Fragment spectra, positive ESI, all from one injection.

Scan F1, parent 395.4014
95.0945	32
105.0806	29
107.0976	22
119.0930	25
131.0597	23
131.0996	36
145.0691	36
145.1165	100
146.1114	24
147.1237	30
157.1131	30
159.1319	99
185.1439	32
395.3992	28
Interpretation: Small ions: 147.1237 C5H15N4O+, 131.0597 C8H7N2+. Retention 7.3 min.

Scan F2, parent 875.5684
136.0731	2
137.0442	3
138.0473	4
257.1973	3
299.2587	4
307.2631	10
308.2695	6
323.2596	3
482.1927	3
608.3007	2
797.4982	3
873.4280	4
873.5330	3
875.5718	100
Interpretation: Not annotated. Retention 7.3 min.

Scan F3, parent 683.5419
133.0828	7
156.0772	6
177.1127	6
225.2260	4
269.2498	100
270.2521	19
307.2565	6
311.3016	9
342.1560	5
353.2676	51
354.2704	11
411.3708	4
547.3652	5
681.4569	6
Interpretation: Composition C38H76NaO8+; not identified further. This scan alone may not settle the call. Retention 7.3 min.

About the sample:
Source: Actinomycetes
Study: T ISH SEVEN STRAIN MODELLING
